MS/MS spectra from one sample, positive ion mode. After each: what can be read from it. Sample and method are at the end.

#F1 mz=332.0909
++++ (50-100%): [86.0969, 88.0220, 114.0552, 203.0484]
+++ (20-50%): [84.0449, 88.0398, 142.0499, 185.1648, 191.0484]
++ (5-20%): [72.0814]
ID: C12H18N3O6S+; most likely C12H17N3O6S as [M+H]+. No structure assigned. Likely class: Carboxylic acids and derivatives. (p = 0.80). Retention 43 s.
Peak formulas, by exact mass: 72.0814: C4H10N+; 84.0449: C4H6NO+; 86.0969: C5H12N+; 88.0220: C3H6NS+; 88.0398: C3H6NO2+; 114.0552: C5H8NO2+; 142.0499: C6H8NO3+; 191.0484: C6H11N2O3S+; 203.0484: C7H11N2O3S+

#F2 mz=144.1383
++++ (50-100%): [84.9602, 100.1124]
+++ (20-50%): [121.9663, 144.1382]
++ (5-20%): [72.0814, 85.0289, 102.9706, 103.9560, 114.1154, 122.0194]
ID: The ion is C8H18NO+. Much of the strong signal is not assigned to this ion. Retention 43 s.

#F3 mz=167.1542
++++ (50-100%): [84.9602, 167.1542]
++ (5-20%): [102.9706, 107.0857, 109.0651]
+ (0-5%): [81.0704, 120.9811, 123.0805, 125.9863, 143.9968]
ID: Ion formula probably C10H19N2+. This spectrum alone may not be enough to confirm it. Much of the strong signal is not assigned to this ion. Retention 44 s.

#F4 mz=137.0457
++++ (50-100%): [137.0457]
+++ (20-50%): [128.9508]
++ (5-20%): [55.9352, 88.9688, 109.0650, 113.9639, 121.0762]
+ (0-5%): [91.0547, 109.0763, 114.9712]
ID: C5H5N4O+; most likely C5H4N4O as [M+H]+. No structure assigned. Retention 44 s.

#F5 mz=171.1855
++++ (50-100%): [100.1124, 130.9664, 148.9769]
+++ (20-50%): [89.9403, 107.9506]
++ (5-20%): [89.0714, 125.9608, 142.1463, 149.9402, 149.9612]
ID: Ion formula probably C10H23N2+. A better scan would help confirm this. Much of the strong signal is not assigned to this ion. Retention 45 s.

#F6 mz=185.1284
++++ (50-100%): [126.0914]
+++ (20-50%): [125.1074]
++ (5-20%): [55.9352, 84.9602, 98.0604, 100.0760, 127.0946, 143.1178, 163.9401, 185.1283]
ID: Tentatively N-[3-(2-oxopyrrolidin-1-yl)propyl]acetamide, CC(=O)NCCCN1CCCC1=O or a related isomer (C9H16N2O2, [M+H]+). (p = 0.50). Retention 45 s.
Peak formulas, by exact mass: 98.0604: C5H8NO+; 100.0760: C5H10NO+; 125.1074: C7H13N2+; 126.0914: C7H12NO+; 143.1178: C7H15N2O+; 185.1283: precursor
Chance of each structure for C9H16N2O2 [M+H]+: N-[3-(2-oxopyrrolidin-1-yl)propyl]acetamide, CC(=O)NCCCN1CCCC1=O (31%); something else (69%)

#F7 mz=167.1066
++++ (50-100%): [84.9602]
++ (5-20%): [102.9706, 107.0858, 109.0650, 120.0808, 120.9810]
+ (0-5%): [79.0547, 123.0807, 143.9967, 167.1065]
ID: C10H15O2+; most likely C10H14O2 as [M+H]+. No structure assigned. Much of the strong signal is not assigned to this ion. Retention 45 s.

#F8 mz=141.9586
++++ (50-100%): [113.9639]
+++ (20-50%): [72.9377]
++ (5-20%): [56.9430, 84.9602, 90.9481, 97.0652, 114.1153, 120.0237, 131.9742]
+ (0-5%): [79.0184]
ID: Likely inorganic or metal-containing ion. (p = 0.80). Retention 46 s.

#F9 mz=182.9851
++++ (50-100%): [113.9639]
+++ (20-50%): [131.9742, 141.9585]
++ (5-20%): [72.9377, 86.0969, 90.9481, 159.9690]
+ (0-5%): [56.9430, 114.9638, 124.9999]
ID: Likely inorganic or metal-containing ion. (p = 0.80). Retention 46 s.

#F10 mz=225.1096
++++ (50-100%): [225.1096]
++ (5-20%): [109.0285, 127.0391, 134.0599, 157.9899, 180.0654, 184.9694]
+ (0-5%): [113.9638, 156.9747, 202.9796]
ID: The ion is C10H18NaO4+. Another ion of the same compound would help confirm this. Retention 46 s.

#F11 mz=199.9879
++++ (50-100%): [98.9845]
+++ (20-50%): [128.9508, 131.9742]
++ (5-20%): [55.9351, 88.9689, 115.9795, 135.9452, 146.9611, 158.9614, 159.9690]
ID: Likely inorganic or metal-containing ion. (p = 0.80). Retention 47 s.

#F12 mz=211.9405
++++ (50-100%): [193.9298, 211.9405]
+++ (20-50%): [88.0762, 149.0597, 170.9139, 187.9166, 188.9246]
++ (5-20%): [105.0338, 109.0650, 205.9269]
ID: Likely inorganic or metal-containing ion. (p = 0.80). Retention 47 s.

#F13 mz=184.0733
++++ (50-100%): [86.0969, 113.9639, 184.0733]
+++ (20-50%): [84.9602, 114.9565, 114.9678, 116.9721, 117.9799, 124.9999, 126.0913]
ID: The ion is C5H15NO4P+. Much of the strong signal is not assigned to this ion. Retention 49 s.

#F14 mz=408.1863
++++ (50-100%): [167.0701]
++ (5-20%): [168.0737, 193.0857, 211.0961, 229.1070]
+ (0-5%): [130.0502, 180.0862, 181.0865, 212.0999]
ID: Tentatively COc1cc(CC(O)CO)cc(OC)c1OC1OC(CO)C(O)C(O)C1O or a related isomer (C17H26O10, [M+NH4]+). (p = 0.53). Retention 50 s.
Peak formulas, by exact mass: 167.0701: C9H11O3+; 193.0857: C11H13O3+; 211.0961: C11H15O4+; 229.1070: C11H17O5+
Chance of each structure for C17H26O10 [M+NH4]+: COc1cc(CC(O)CO)cc(OC)c1OC1OC(CO)C(O)C(O)C1O (53%); Todatriol glucoside, COc1cc(CC(O)COC2OC(CO)C(O)C(O)C2O)cc(O)c1OC (10%); COc1cc(CC(O)COC2OC(CO)C(O)C(O)C2O)cc(OC)c1O (6%); something else (31%)

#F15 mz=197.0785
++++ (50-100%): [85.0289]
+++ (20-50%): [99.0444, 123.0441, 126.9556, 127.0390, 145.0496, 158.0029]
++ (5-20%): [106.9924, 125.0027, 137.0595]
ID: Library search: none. Formula: undetermined. By mass alone: 145.0496 C6H9O4+, 127.0390 C6H7O3+, 123.0441 C7H7O2+, 99.0444 C5H7O2+, 85.0289 C4H5O2+. Retention 51 s.

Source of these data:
Species: Homo sapiens
Instrument: Q Exactive
Study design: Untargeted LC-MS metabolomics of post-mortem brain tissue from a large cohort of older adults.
Material: brain tissue
Dataset: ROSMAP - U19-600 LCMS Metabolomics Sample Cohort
